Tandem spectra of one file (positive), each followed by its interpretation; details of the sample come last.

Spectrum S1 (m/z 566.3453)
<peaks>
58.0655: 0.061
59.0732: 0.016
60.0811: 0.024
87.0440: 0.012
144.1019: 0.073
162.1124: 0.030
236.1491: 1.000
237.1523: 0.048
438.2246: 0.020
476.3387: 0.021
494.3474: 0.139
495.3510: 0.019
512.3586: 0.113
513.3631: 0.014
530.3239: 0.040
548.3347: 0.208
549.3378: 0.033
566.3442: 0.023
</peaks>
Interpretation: Ion formula probably C31H52NO6S+. (p = 0.51). RT 3.0 min.
Annotated peaks: 566.3442 C31H52NO6S+ (precursor); 494.3474 C28H48NO6+ (C3H4S lost); 236.1491 C10H22NO5+; 144.1019 C7H14NO2+; 58.0655 C3H8N+

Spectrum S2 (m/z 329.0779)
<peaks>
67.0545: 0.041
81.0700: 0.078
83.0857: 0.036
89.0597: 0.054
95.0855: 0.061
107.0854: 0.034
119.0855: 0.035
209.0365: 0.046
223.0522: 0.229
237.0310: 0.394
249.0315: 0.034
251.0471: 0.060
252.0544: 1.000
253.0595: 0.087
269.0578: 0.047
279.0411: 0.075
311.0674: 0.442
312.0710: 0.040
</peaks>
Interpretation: Ion formula probably C15H18ClO6+. (p = 0.82). RT 3.1 min.
Annotated peaks: 311.0674 C15H16ClO5+ (H2O lost); 279.0411 C14H12ClO4+ (CH6O2 lost); 269.0578 C13H14ClO4+ (C2H4O2 lost); 252.0544 C13H13ClO3+•; 251.0471 C13H12ClO3+ (C2H6O3 lost); 237.0310 C12H10ClO3+ (C3H8O3 lost); 223.0522 C12H12ClO2+; 209.0365 C11H10ClO2+; 95.0855 C7H11+; 89.0597 C4H9O2+; 81.0700 C6H9+; 67.0545 C5H7+

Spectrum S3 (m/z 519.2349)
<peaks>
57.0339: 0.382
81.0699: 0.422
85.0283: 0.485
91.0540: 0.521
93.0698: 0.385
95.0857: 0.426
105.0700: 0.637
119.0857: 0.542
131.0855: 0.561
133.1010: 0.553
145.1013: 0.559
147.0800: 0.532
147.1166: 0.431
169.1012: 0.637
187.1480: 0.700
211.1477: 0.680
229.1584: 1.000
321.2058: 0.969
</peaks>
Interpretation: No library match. Ranked ion formulas (unconfirmed): C31H35O7+, score 0.25. By mass alone: 169.1012 C13H13+, 147.1166 C11H15+, 145.1013 C11H13+, 133.1010 C10H13+, 131.0855 C10H11+, 119.0857 C9H11+, 105.0700 C8H9+, 95.0857 C7H11+, 93.0698 C7H9+, 91.0540 C7H7+, 85.0283 C4H5O2+, 81.0699 C6H9+, 57.0339 C3H5O+. RT 3.1 min.

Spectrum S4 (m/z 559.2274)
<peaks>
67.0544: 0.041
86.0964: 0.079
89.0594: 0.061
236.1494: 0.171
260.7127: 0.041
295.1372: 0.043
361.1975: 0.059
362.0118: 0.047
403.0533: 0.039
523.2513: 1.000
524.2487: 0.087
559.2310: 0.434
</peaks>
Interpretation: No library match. No formula scored well. Losses from the precursor: HCl to 523.2513. By mass alone: 89.0594 C4H9O2+, 86.0964 C5H12N+. RT 3.1 min.

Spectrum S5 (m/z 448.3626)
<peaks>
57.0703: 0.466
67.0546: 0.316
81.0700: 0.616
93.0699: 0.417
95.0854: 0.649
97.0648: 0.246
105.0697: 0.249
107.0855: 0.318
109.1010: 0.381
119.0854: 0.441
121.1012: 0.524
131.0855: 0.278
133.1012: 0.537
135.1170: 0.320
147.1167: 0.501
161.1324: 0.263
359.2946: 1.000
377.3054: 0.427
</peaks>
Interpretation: Ion formula probably C24H50NO6+. Another ion of the same compound would help confirm this. (p = 0.87). RT 3.1 min.
Annotated peaks: 377.3054 C24H41O3+ (H9NO3 lost); 359.2946 C24H39O2+ (H11NO4 lost); 161.1324 C12H17+; 147.1167 C11H15+; 135.1170 C10H15+; 133.1012 C10H13+; 131.0855 C10H11+; 121.1012 C9H13+; 119.0854 C9H11+; 109.1010 C8H13+; 107.0855 C8H11+; 105.0697 C8H9+; 97.0648 C6H9O+; 95.0854 C7H11+; 93.0699 C7H9+; 81.0700 C6H9+; 67.0546 C5H7+; 57.0703 C4H9+

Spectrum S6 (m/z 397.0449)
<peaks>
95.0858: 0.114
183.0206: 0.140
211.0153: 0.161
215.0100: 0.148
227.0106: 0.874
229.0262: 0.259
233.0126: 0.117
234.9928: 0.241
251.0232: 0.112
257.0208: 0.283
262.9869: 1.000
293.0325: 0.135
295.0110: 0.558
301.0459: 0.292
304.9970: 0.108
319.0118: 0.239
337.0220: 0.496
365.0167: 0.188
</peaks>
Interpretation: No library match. Ranked ion formulas (unconfirmed): C14H13N4O8S+, score 0.16. Losses from the precursor: C6H10O5 to 234.9928. By mass alone: 95.0858 C7H11+. RT 3.1 min.

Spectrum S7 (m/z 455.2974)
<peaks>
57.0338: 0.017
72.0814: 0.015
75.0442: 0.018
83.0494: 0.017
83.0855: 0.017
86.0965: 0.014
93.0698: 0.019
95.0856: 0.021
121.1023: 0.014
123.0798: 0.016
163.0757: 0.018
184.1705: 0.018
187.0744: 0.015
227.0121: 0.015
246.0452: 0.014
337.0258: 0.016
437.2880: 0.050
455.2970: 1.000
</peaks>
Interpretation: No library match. Ranked ion formulas (unconfirmed): C20H43N2O9+, score 0.16. Losses from the precursor: H2O to 437.2880. By mass alone: 95.0856 C7H11+, 93.0698 C7H9+, 86.0965 C5H12N+, 83.0855 C6H11+, 83.0494 C5H7O+, 75.0442 C3H7O2+, 72.0814 C4H10N+, 57.0338 C3H5O+. RT 3.2 min.

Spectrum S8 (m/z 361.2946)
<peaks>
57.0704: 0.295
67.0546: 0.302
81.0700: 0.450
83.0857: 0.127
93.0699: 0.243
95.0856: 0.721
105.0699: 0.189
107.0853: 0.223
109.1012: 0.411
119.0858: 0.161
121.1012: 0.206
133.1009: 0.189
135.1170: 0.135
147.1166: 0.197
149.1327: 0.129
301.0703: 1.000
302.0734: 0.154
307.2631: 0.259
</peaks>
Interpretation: Ion C20H41O5+, likely [M+H]+ of C20H40O5; structure open. Likely class: Prenol lipids. (p = 0.93). RT 3.2 min.
Annotated peaks: 307.2631 C20H35O2+ (3 H2O lost); 149.1327 C11H17+; 147.1166 C11H15+; 135.1170 C10H15+; 133.1009 C10H13+; 121.1012 C9H13+; 119.0858 C9H11+; 109.1012 C8H13+; 107.0853 C8H11+; 105.0699 C8H9+; 95.0856 C7H11+; 93.0699 C7H9+; 83.0857 C6H11+; 81.0700 C6H9+; 67.0546 C5H7+; 57.0704 C4H9+

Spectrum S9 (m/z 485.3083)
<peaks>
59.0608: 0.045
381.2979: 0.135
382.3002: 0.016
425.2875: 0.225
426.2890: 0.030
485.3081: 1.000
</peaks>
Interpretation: Ion formula probably C24H46NaO8+. (p = 0.77). RT 3.3 min.
Structure candidates for C24H46O8 [M+Na]+, most likely first: 0.07 CCCCCCCCCCCCCCCC(=O)OC(COC(C)=O)C(O)C(O)C(O)CO; 0.04 Tetrasclerol B, CCCCCCCC(O)C(O)CCC(O)C(O)CCCC(CCCCC(=O)O)OC(C)=O; 0.89 not listed
Annotated peaks: 485.3081 C24H46NaO8+ (precursor); 425.2875 C22H42NaO6+ (C2H4O2 lost)

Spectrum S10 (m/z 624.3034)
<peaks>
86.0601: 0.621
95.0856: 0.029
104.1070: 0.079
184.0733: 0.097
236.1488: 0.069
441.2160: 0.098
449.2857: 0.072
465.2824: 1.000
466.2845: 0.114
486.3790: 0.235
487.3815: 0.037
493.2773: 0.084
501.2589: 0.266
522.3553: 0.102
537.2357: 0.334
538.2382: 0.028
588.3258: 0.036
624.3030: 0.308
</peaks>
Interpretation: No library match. No formula scored well. By mass alone: 104.1070 C5H14NO+, 86.0601 C4H8NO+. RT 3.4 min.

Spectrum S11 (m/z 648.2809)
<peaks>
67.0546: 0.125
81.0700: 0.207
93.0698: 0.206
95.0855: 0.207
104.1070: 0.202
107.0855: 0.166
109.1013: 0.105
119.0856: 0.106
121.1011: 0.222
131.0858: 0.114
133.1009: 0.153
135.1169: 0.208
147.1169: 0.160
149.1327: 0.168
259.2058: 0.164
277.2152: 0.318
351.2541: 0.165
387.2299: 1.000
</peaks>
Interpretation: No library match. Ranked ion formulas (unconfirmed): C36H42NO10+, score 0.14. By mass alone: 149.1327 C11H17+, 147.1169 C11H15+, 135.1169 C10H15+, 133.1009 C10H13+, 131.0858 C10H11+, 121.1011 C9H13+, 119.0856 C9H11+, 109.1013 C8H13+, 107.0855 C8H11+, 104.1070 C5H14NO+, 95.0855 C7H11+, 93.0698 C7H9+, 81.0700 C6H9+, 67.0546 C5H7+. RT 3.4 min.

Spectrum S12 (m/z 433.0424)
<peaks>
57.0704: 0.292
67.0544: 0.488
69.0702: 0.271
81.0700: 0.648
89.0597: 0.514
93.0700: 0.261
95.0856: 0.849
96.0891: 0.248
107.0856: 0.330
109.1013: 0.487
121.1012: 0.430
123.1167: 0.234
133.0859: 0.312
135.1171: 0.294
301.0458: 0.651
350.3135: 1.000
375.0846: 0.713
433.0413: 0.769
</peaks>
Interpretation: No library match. No formula scored well. By mass alone: 135.1171 C10H15+, 123.1167 C9H15+, 121.1012 C9H13+, 109.1013 C8H13+, 107.0856 C8H11+, 95.0856 C7H11+, 93.0700 C7H9+, 89.0597 C4H9O2+, 81.0700 C6H9+, 69.0702 C5H9+, 67.0544 C5H7+, 57.0704 C4H9+. RT 3.4 min.

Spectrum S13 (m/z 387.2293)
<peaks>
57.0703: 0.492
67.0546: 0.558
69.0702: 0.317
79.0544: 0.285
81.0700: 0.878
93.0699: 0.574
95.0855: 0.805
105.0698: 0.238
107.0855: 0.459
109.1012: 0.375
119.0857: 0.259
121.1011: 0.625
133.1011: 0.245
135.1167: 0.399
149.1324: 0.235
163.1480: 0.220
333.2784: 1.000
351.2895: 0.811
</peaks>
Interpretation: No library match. No formula scored well. By mass alone: 163.1480 C12H19+, 149.1324 C11H17+, 135.1167 C10H15+, 133.1011 C10H13+, 121.1011 C9H13+, 119.0857 C9H11+, 109.1012 C8H13+, 107.0855 C8H11+, 105.0698 C8H9+, 95.0855 C7H11+, 93.0699 C7H9+, 81.0700 C6H9+, 79.0544 C6H7+, 69.0702 C5H9+, 67.0546 C5H7+, 57.0703 C4H9+. RT 3.4 min.

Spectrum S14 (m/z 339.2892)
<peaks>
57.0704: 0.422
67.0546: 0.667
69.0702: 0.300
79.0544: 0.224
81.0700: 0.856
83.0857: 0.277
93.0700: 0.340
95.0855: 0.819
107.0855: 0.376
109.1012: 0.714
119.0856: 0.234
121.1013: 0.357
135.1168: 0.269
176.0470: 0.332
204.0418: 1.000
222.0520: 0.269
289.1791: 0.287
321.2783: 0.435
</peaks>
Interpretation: The ion is C21H39O3+. (p = 0.99). RT 3.5 min.
Annotated peaks: 321.2783 C21H37O2+ (H2O lost); 135.1168 C10H15+; 121.1013 C9H13+; 119.0856 C9H11+; 109.1012 C8H13+; 107.0855 C8H11+; 95.0855 C7H11+; 93.0700 C7H9+; 83.0857 C6H11+; 81.0700 C6H9+; 79.0544 C6H7+; 69.0702 C5H9+; 67.0546 C5H7+; 57.0704 C4H9+

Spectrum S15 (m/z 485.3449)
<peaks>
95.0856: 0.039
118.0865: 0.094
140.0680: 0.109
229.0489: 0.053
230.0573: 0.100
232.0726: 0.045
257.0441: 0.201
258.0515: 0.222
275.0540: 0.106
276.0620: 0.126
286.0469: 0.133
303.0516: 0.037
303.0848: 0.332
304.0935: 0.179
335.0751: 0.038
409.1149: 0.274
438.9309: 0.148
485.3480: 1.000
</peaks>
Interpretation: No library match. No formula scored well. By mass alone: 118.0865 C5H12NO2+, 95.0856 C7H11+. RT 3.5 min.

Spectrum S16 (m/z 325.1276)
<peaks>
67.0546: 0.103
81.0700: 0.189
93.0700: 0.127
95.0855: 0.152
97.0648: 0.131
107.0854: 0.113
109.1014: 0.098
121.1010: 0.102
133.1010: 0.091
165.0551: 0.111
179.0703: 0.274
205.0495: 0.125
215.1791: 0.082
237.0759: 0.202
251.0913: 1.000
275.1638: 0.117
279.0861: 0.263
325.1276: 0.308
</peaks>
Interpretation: Ion C16H21O7+, likely [M+H]+ of C16H20O7; structure open. (p = 0.71). RT 3.5 min.
Structure candidates for C16H20O7 [M+H]+, most likely first: 0.14 ethyl 2-[4-acetyl-3-(2-ethoxy-2-oxoethoxy)phenoxy]acetate, CCOC(=O)COc1ccc(C(C)=O)c(OCC(=O)OCC)c1; 0.10 ethyl 2-[3-acetyl-4-(2-ethoxy-2-oxoethoxy)phenoxy]acetate, CCOC(=O)COc1ccc(OCC(=O)OCC)c(C(C)=O)c1; 0.10 CCOC(=O)C1=C(C(=O)OC)C(C(=O)OC)OC2=C1CCCC2; 0.66 not listed
Annotated peaks: 325.1276 C16H21O7+ (precursor); 279.0861 C14H15O6+ (C2H6O lost); 251.0913 C13H15O5+ (C3H6O2 lost); 237.0759 C12H13O5+ (C4H8O2 lost); 205.0495 C11H9O4+; 179.0703 C10H11O3+; 165.0551 C9H9O3+; 133.1010 C10H13+; 121.1010 C9H13+; 109.1014 C8H13+; 107.0854 C8H11+; 97.0648 C6H9O+; 95.0855 C7H11+; 93.0700 C7H9+; 81.0700 C6H9+; 67.0546 C5H7+

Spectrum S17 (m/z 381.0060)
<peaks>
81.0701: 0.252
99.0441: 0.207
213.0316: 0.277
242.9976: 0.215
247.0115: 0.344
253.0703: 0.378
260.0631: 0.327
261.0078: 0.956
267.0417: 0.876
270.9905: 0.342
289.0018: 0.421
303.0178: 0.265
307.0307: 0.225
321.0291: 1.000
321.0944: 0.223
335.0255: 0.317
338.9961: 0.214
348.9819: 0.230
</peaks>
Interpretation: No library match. No formula scored well. Losses from the precursor: CH4O to 348.9819, C2H2O to 338.9961. By mass alone: 81.0701 C6H9+. RT 3.6 min.

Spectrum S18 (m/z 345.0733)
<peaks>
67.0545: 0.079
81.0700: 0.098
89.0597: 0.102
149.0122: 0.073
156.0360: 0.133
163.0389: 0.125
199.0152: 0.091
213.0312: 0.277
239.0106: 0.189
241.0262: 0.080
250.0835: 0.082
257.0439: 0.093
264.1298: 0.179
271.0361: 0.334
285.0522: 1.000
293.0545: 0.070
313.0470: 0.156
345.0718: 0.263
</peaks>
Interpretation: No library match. No formula scored well. Losses from the precursor: CH4O to 313.0470, C2H4O2 to 285.0522, C5H8O4 to 213.0312. By mass alone: 89.0597 C4H9O2+, 81.0700 C6H9+, 67.0545 C5H7+. RT 3.7 min.

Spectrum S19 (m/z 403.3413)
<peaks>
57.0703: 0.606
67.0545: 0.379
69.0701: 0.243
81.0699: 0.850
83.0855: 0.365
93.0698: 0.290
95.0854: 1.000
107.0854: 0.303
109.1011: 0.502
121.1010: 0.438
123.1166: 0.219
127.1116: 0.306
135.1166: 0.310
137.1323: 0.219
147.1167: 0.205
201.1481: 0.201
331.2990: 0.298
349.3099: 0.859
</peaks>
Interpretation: Ion C23H47O5+, likely [M+H]+ of C23H46O5; structure open. (p = 0.78). RT 3.7 min.
Annotated peaks: 349.3099 C23H41O2+ (3 H2O lost); 331.2990 C23H39O+ (H8O4 lost); 201.1481 C11H21O3+; 147.1167 C11H15+; 137.1323 C10H17+; 135.1166 C10H15+; 127.1116 C8H15O+; 123.1166 C9H15+; 121.1010 C9H13+; 109.1011 C8H13+; 107.0854 C8H11+; 95.0854 C7H11+; 93.0698 C7H9+; 83.0855 C6H11+; 81.0699 C6H9+; 69.0701 C5H9+; 67.0545 C5H7+; 57.0703 C4H9+

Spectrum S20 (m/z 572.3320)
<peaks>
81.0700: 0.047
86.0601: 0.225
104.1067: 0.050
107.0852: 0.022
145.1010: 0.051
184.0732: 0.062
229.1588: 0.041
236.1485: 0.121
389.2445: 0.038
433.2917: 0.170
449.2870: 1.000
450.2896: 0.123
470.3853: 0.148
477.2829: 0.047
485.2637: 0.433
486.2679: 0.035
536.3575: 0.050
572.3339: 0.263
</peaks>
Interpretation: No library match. No formula scored well. By mass alone: 145.1010 C11H13+, 104.1067 C5H14NO+, 86.0601 C4H8NO+. RT 3.7 min.

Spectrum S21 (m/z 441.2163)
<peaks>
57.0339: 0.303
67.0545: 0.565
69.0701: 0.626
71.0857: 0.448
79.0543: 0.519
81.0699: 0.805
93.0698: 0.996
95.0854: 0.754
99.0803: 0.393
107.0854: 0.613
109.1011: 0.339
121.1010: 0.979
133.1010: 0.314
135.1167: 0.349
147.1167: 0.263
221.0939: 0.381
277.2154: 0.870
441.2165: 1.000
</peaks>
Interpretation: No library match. No formula scored well. By mass alone: 147.1167 C11H15+, 135.1167 C10H15+, 133.1010 C10H13+, 121.1010 C9H13+, 109.1011 C8H13+, 107.0854 C8H11+, 95.0854 C7H11+, 93.0698 C7H9+, 81.0699 C6H9+, 79.0543 C6H7+, 71.0857 C5H11+, 69.0701 C5H9+, 67.0545 C5H7+, 57.0339 C3H5O+. RT 3.7 min.

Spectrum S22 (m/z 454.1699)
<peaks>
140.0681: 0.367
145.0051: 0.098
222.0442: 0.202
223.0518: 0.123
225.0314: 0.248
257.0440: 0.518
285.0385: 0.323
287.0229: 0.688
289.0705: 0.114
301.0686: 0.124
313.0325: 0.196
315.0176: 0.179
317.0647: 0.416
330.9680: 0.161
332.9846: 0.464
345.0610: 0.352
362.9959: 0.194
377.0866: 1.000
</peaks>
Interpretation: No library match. No formula scored well. RT 3.7 min.

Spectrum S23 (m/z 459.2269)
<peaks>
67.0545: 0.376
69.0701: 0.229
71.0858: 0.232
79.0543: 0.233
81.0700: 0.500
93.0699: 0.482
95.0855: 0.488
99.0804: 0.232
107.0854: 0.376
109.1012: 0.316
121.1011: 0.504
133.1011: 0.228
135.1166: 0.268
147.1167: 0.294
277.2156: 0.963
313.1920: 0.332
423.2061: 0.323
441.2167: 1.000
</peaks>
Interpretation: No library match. Ranked ion formulas (unconfirmed): C28H31N2O4+, score 0.85; C20H35N4O6S+, score 0.10. If right, neutral C28H30N2O4, [M+H]+. If C28H31N2O4+: assigned ions: 441.2167 C28H29N2O3+, 423.2061 C28H27N2O2+, 313.1920 C19H25N2O2+, 147.1167 C11H15+, 135.1166 C10H15+, 133.1011 C10H13+, 121.1011 C9H13+, 109.1012 C8H13+, 107.0854 C8H11+, 99.0804 C6H11O+, 95.0855 C7H11+, 93.0699 C7H9+, 81.0700 C6H9+, 79.0543 C6H7+, 71.0858 C5H11+, 69.0701 C5H9+, 67.0545 C5H7+. Losses from the precursor: H2O to 441.2167, 2 H2O to 423.2061. RT 3.8 min.

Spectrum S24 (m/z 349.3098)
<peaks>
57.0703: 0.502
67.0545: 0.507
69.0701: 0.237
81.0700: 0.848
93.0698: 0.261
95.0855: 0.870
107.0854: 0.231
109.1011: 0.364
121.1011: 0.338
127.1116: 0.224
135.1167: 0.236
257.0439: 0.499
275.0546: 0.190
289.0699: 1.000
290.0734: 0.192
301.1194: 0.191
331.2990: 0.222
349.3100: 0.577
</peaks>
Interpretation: The ion is C23H41O2+. (p = 1.00). RT 3.9 min.
Annotated peaks: 349.3100 C23H41O2+ (precursor); 331.2990 C23H39O+ (H2O lost); 135.1167 C10H15+; 127.1116 C8H15O+; 121.1011 C9H13+; 109.1011 C8H13+; 107.0854 C8H11+; 95.0855 C7H11+; 93.0698 C7H9+; 81.0700 C6H9+; 69.0701 C5H9+; 67.0545 C5H7+; 57.0703 C4H9+

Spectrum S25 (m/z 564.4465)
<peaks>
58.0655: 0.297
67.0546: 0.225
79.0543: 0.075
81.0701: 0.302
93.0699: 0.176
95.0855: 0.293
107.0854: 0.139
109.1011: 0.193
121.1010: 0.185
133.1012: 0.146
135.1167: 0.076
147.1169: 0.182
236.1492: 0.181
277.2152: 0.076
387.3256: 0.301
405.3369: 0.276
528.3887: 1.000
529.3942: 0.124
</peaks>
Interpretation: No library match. No formula scored well. By mass alone: 147.1169 C11H15+, 135.1167 C10H15+, 133.1012 C10H13+, 121.1010 C9H13+, 109.1011 C8H13+, 107.0854 C8H11+, 95.0855 C7H11+, 93.0699 C7H9+, 81.0701 C6H9+, 79.0543 C6H7+, 67.0546 C5H7+, 58.0655 C3H8N+. RT 3.9 min.

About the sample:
Source given for the study: environmental samples
MS platform: Q Exactive
Preparation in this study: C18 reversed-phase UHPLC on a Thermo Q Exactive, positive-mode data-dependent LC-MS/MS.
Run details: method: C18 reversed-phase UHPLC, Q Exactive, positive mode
Dataset: EMP 500 Metabolomics
Accession: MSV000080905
